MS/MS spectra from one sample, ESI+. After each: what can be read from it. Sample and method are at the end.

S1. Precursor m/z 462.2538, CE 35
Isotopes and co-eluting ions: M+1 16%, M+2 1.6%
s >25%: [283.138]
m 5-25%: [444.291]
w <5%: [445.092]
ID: Formula candidates: C18H40NO12+ (74% of fragment height). If right, neutral C18H36O12, [M+NH4]+. Observed at 32.8 min.

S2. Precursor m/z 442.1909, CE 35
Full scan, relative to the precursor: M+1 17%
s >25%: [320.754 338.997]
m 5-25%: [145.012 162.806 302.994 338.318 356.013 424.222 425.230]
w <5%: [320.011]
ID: Ion formula C17H32NO12+; adduct and structure open. This scan alone may not settle the call. Some main peaks are unassigned, so the spectrum may be mixed. Observed at 33.2 min.

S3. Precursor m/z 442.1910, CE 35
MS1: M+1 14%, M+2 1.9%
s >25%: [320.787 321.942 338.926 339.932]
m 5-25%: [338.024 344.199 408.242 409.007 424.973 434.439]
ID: Ion formula C17H32NO12+; adduct and structure open. This scan alone may not settle the call. Some main peaks are unassigned, so the spectrum may be mixed. Observed at 33.4 min.

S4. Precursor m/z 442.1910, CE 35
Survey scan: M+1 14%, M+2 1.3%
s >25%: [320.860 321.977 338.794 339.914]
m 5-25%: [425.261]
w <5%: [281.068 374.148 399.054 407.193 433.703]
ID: Ion formula C17H32NO12+; adduct and structure open. This scan alone may not settle the call. Some main peaks are unassigned, so the spectrum may be mixed. Observed at 33.4 min.

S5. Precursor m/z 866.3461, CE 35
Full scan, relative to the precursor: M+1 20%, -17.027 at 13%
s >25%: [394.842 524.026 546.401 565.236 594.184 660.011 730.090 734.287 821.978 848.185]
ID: Best ion formula, uncertain: C34H60NO24+. Another ion of the same compound would help confirm this. Observed at 33.4 min.

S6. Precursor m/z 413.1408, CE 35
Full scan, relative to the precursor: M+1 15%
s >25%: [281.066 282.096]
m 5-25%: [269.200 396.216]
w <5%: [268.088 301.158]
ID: No confident match or formula. Observed at 33.5 min.

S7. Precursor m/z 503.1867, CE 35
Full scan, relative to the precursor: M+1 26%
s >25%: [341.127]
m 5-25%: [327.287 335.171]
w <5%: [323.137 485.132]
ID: Formula candidates: C21H31N2O12+ (74% of fragment height). Observed at 33.7 min.

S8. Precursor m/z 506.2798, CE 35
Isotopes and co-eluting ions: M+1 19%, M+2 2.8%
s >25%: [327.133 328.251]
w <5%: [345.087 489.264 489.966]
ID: Not annotated. Observed at 33.8 min.

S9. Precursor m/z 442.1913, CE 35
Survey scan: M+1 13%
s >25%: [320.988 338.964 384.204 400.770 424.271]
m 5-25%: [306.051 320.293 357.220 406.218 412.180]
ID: Ion formula C17H32NO12+; adduct and structure open. This scan alone may not settle the call. Some main peaks are unassigned, so the spectrum may be mixed. Observed at 33.8 min.

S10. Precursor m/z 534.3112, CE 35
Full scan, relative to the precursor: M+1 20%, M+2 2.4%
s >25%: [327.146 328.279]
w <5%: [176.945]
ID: Unassigned. Observed at 33.9 min.

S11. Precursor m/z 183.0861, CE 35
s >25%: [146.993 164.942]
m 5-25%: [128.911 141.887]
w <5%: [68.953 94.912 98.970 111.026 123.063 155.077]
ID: Best ion formula, uncertain: C6H15O6+. This scan alone may not settle the call. Some main peaks are unassigned, so the spectrum may be mixed. Observed at 33.9 min.

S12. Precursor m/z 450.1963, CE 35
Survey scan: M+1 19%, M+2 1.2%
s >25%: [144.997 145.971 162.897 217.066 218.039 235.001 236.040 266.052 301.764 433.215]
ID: Ion formula C19H32NO11+; adduct and structure open. This scan alone may not settle the call. Some main peaks are unassigned, so the spectrum may be mixed. Observed at 33.9 min.

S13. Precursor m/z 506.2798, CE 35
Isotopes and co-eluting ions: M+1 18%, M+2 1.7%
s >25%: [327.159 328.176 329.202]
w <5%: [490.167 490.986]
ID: Formula candidates: C24H46NO6P2+ (87% of fragment height). Observed at 33.9 min.

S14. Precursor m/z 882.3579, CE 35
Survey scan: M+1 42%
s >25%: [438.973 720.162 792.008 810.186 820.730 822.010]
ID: Ion formula C38H60NO22+; adduct and structure open. Another ion of the same compound would help confirm this. Some main peaks are unassigned, so the spectrum may be mixed. Observed at 34.0 min.

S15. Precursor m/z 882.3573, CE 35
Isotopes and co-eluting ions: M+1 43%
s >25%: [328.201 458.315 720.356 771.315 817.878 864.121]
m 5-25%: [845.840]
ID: Ion formula C38H60NO22+; adduct and structure open. Another ion of the same compound would help confirm this. Observed at 34.0 min.

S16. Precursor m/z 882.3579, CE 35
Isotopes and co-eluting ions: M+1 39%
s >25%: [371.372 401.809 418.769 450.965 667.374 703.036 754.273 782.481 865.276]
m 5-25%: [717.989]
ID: Ion formula C38H60NO22+; adduct and structure open. Another ion of the same compound would help confirm this. Some main peaks are unassigned, so the spectrum may be mixed. Observed at 34.0 min.

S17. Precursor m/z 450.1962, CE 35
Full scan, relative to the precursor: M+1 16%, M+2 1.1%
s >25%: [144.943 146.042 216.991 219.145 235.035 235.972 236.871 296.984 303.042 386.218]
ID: Ion formula C19H32NO11+; adduct and structure open. This scan alone may not settle the call. Some main peaks are unassigned, so the spectrum may be mixed. Observed at 34.1 min.

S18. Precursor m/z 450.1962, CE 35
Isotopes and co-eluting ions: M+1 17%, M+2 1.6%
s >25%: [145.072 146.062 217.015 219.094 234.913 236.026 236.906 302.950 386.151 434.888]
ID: Ion formula C19H32NO11+; adduct and structure open. This scan alone may not settle the call. Some main peaks are unassigned, so the spectrum may be mixed. Observed at 34.1 min.

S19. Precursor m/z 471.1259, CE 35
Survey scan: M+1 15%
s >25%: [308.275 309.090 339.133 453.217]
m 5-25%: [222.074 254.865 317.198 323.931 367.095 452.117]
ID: Ion formula C19H28KO11+; adduct and structure open. Another ion of the same compound would help confirm this. Some main peaks are unassigned, so the spectrum may be mixed. Observed at 34.1 min.

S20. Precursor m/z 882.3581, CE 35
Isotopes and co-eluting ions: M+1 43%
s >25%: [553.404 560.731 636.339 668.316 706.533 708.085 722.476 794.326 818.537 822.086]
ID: Ion formula C38H60NO22+; adduct and structure open. Another ion of the same compound would help confirm this. Some main peaks are unassigned, so the spectrum may be mixed. Observed at 34.1 min.

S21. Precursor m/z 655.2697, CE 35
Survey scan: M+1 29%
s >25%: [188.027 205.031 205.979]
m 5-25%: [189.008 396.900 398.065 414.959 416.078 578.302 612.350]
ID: Unassigned. Observed at 34.5 min.

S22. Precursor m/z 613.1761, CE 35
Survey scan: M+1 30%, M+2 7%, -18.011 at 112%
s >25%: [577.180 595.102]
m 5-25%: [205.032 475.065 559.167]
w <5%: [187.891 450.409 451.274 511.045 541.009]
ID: Best ion formula, uncertain: C27H33O16+. This scan alone may not settle the call. Some main peaks are unassigned, so the spectrum may be mixed. Observed at 34.5 min.

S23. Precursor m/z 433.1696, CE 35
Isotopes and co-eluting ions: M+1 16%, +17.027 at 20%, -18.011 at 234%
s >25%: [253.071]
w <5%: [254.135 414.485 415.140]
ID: Formula candidates: C19H29O11+ (62% of fragment height). If right, neutral C19H28O11, [M+H]+. Observed at 34.6 min.

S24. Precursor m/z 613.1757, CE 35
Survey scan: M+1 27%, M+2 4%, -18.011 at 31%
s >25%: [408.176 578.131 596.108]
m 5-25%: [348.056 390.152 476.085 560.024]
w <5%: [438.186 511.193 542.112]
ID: Best ion formula, uncertain: C27H33O16+. This scan alone may not settle the call. Some main peaks are unassigned, so the spectrum may be mixed. Observed at 34.6 min.

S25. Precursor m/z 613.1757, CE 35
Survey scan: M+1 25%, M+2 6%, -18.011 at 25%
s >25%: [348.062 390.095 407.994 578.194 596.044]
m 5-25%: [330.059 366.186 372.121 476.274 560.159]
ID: Best ion formula, uncertain: C27H33O16+. This scan alone may not settle the call. Some main peaks are unassigned, so the spectrum may be mixed. Observed at 34.6 min.

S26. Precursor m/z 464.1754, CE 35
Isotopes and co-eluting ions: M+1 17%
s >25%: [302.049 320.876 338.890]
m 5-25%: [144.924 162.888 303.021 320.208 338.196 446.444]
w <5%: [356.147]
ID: Ion formula C19H30NO12+; adduct and structure open. This scan alone may not settle the call. Some main peaks are unassigned, so the spectrum may be mixed. Observed at 34.7 min.

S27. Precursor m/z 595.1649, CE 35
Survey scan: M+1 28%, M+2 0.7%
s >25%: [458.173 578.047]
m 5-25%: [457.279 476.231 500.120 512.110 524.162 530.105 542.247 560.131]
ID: Best ion formula, uncertain: C27H31O15+. Another ion of the same compound would help confirm this. Some main peaks are unassigned, so the spectrum may be mixed. Observed at 34.8 min.

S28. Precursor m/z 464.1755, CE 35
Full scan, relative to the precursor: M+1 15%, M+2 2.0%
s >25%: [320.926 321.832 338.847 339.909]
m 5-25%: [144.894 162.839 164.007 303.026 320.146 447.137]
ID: Ion formula C19H30NO12+; adduct and structure open. This scan alone may not settle the call. Some main peaks are unassigned, so the spectrum may be mixed. Observed at 34.8 min.

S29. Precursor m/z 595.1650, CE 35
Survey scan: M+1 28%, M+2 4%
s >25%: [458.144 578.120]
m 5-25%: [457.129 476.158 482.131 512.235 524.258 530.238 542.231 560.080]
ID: Best ion formula, uncertain: C27H31O15+. Another ion of the same compound would help confirm this. Some main peaks are unassigned, so the spectrum may be mixed. Observed at 34.8 min.

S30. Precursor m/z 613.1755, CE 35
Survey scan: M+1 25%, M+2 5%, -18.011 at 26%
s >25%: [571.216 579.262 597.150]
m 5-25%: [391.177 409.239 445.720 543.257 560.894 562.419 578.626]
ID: Best ion formula, uncertain: C27H33O16+. This scan alone may not settle the call. Some main peaks are unassigned, so the spectrum may be mixed. Observed at 34.8 min.

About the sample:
Listed for the study as a whole: Petroselinum crispum, blank sample
Acquired on: LTQ-FT (Thermo Fisher Scientific)
Sample metadata: cultivar: Paramount; tissue: shoot; organism: Petroselinum crispum; treatment: greenhouse grown, 34S labeled
Study: LC-MS analysis of parsley
Repository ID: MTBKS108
